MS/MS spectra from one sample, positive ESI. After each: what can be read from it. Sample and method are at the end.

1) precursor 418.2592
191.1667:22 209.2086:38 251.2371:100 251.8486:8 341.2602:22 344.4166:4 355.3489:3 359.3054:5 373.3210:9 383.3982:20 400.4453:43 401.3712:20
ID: Composition C24H36NO5+; not identified further. A better scan would help confirm this. Much of the strong signal is not assigned to this ion. tR 11.0 min.

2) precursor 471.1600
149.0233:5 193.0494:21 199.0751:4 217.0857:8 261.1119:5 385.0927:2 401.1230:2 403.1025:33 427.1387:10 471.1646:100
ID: Candidate ion formulas, none certain: C23H28NaO9+ 0.28. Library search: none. tR 10.2 min.

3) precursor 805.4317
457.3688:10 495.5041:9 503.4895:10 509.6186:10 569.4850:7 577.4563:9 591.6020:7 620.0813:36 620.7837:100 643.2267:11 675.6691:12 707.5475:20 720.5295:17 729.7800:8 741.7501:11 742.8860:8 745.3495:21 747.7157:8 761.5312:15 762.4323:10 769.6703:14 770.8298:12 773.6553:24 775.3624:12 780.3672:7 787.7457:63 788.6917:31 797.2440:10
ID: Ion formula probably C41H66NaO14+. Much of the strong signal is not assigned to this ion. tR 10.4 min.

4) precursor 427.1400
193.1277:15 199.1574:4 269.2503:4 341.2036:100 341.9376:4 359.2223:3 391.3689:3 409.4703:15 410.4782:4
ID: Ion formula probably C23H23O8+. A better scan would help confirm this. Much of the strong signal is not assigned to this ion. tR 11.5 min.

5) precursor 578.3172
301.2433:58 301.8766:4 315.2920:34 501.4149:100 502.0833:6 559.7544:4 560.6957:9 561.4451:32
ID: Composition C27H48NO12+; not identified further. A better scan would help confirm this. Much of the strong signal is not assigned to this ion. tR 8.8 min.

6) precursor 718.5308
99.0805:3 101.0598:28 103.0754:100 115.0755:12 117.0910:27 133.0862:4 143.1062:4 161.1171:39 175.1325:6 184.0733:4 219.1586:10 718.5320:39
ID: C35H76NO13+; most likely C35H72O13 as [M+NH4]+. No structure assigned. tR 9.8 min.
Assigned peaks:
718.5320 C35H76NO13+ (precursor)
219.1586 C11H23O4+
175.1325 C9H19O3+
161.1171 C8H17O3+
143.1062 C8H15O2+
117.0910 C6H13O2+
115.0755 C6H11O2+
103.0754 C5H11O2+
101.0598 C5H9O2+
Chance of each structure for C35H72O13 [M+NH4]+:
CC(O)COC(C)COC(C)COC(C)COC(C)COC(C)COC(C)COC(C)COC(C)COC(C)COC(C)COCCO (in silico) (0.13)
CC(CO)OCC(C)OCC(C)OCC(C)OCC(C)OCC(C)OCC(C)OCC(C)OCC(C)OCC(C)OCC(C)OCCO (in silico) (0.05)
not listed (0.82)

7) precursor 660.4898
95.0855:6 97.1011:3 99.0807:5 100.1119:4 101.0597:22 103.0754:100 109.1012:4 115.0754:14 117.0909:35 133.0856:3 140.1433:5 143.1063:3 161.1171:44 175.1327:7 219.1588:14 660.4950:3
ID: C32H70NO12+; most likely C32H66O12 as [M+NH4]+. No structure assigned. tR 8.8 min.
Assigned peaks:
660.4950 C32H70NO12+ (precursor)
219.1588 C11H23O4+
175.1327 C9H19O3+
161.1171 C8H17O3+
117.0909 C6H13O2+
115.0754 C6H11O2+
103.0754 C5H11O2+
101.0597 C5H9O2+
99.0807 C6H11O+
95.0855 C7H11+
Chance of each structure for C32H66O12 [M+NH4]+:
CC(O)COC(C)COC(C)COC(C)COC(C)COC(C)COC(C)COC(C)COC(C)COC(C)COCCO (in silico) (0.08)
CC(CO)OCC(C)OCC(C)OCC(C)OCC(C)OCC(C)OCC(C)OCC(C)OCC(C)OCC(C)OCCO (in silico) (0.04)
CCOCC(O)COC(C)COC(C)COC(C)COC(C)COC(C)COC(C)COC(C)COC(C)COC(C)CO (0.04)
COCCOCCOC(C)COC(C)COC(C)COC(C)COC(C)COC(C)COC(C)COC(C)COCCOC (in silico) (0.03)
not listed (0.81)

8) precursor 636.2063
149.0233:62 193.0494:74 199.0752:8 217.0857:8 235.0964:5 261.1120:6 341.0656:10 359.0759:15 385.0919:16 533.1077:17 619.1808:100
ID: C33H34NO12+; most likely C33H30O12 as [M+NH4]+. No structure assigned. tR 12.2 min.
Assigned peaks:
619.1808 C33H31O12+
533.1077 C28H21O11+
385.0919 C20H17O8+
359.0759 C18H15O8+
341.0656 C18H13O7+
261.1120 C15H17O4+
235.0964 C13H15O4+
217.0857 C13H13O3+
199.0752 C13H11O2+
193.0494 C10H9O4+
149.0233 C8H5O3+

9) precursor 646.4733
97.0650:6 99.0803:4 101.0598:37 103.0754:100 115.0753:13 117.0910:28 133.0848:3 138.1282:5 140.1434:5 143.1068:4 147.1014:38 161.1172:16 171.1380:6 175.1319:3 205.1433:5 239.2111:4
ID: C31H68NO12+; most likely C31H64O12 as [M+NH4]+. No structure assigned. tR 7.6 min.
Assigned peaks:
205.1433 C10H21O4+
171.1380 C10H19O2+
161.1172 C8H17O3+
147.1014 C7H15O3+
143.1068 C8H15O2+
117.0910 C6H13O2+
115.0753 C6H11O2+
103.0754 C5H11O2+
101.0598 C5H9O2+
97.0650 C6H9O+

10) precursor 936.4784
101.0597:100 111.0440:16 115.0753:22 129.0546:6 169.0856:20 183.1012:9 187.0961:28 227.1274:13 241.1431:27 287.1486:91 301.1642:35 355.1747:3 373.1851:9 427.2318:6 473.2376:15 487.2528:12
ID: C44H74NO20+; most likely C44H70O20 as [M+NH4]+. No structure assigned. tR 11.0 min.
Assigned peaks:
487.2528 C24H39O10+
473.2376 C23H37O10+
427.2318 C22H35O8+
373.1851 C18H29O8+
301.1642 C15H25O6+
287.1486 C14H23O6+
241.1431 C13H21O4+
227.1274 C12H19O4+
187.0961 C9H15O4+
183.1012 C10H15O3+
169.0856 C9H13O3+
129.0546 C6H9O3+
115.0753 C6H11O2+
111.0440 C6H7O2+
101.0597 C5H9O2+

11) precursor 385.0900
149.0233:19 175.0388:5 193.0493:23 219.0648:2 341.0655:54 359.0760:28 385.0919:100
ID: Tentatively O=C1OCCOC(=O)c2ccc(cc2)C(=O)OCCOC(=O)c2ccc1cc2 (C20H16O8, [M+H]+). tR 8.5 min.
Assigned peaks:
385.0919 C20H17O8+ (precursor)
359.0760 C18H15O8+
341.0655 C18H13O7+
219.0648 C12H11O4+
193.0493 C10H9O4+
175.0388 C10H7O3+
149.0233 C8H5O3+
Chance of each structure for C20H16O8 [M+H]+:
O=C1OCCOC(=O)c2ccc(cc2)C(=O)OCCOC(=O)c2ccc1cc2 (0.61)
O=C1OCCOC(=O)c2cccc(c2)C(=O)OCCOC(=O)c2cccc1c2 (0.05)
not listed (0.34)

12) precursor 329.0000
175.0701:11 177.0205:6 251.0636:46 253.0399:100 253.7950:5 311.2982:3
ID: C10H14KN2O4S2+; most likely C10H14N2O4S2 as [M+K]+. No structure assigned. Class: Benzene and substituted derivatives. A better scan would help confirm this. tR 8.1 min.
Assigned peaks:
253.0399 C9H14KN2O2S+
177.0205 C6H9O4S+

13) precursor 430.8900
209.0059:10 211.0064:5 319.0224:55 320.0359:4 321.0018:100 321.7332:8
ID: Likely inorganic or metal-containing ion. A better scan would help confirm this. tR 10.8 min.

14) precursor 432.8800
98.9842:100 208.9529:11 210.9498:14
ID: Likely inorganic or metal-containing ion. tR 11.2 min.

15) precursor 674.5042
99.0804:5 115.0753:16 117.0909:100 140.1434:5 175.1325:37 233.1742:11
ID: [M+NH4]+ of C33H68O12, probably PPG (11), CC(O)COC(C)COC(C)COC(C)COC(C)COC(C)COC(C)COC(C)COC(C)COC(C)COC(C)CO. tR 9.9 min.
Assigned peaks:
233.1742 C12H25O4+
175.1325 C9H19O3+
117.0909 C6H13O2+
115.0753 C6H11O2+
99.0804 C6H11O+
Chance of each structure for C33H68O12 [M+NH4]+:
PPG (11), CC(O)COC(C)COC(C)COC(C)COC(C)COC(C)COC(C)COC(C)COC(C)COC(C)COC(C)CO (0.71)
not listed (0.29)

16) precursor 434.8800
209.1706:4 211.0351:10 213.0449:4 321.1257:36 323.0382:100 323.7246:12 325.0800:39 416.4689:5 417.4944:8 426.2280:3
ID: Likely inorganic or metal-containing ion. A better scan would help confirm this. tR 11.0 min.

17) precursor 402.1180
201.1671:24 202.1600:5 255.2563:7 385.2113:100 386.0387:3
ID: Composition C20H20NO8+; not identified further. A better scan would help confirm this. Much of the strong signal is not assigned to this ion. tR 8.5 min.

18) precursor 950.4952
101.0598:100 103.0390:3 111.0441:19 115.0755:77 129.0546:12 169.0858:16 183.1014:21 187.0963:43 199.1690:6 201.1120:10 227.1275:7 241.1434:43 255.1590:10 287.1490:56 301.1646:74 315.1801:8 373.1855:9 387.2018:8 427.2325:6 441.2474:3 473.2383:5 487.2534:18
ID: Ion formula probably C45H76NO20+. tR 11.7 min.
Assigned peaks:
487.2534 C24H39O10+
473.2383 C23H37O10+
427.2325 C22H35O8+
387.2018 C19H31O8+
373.1855 C18H29O8+
315.1801 C16H27O6+
301.1646 C15H25O6+
287.1490 C14H23O6+
255.1590 C14H23O4+
241.1434 C13H21O4+
227.1275 C12H19O4+
201.1120 C10H17O4+
199.1690 C12H23O2+
187.0963 C9H15O4+
183.1014 C10H15O3+
169.0858 C9H13O3+
129.0546 C6H9O3+
115.0755 C6H11O2+
111.0441 C6H7O2+
101.0598 C5H9O2+

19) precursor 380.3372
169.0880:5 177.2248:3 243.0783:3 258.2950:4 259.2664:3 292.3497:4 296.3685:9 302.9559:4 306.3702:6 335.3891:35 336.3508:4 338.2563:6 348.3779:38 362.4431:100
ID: Ion formula probably C20H46NO5+. Another ion of the same compound would help confirm this. Much of the strong signal is not assigned to this ion. tR 12.5 min.

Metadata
Species: Homo sapiens
Instrument: LTQ Orbitrap Velos
Preparation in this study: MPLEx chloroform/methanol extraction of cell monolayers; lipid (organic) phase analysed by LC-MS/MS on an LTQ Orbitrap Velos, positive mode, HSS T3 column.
Material: primary human airway epithelial cells
Method: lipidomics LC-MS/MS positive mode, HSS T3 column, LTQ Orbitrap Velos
Treatment: mock infection
Time: 0 h
Data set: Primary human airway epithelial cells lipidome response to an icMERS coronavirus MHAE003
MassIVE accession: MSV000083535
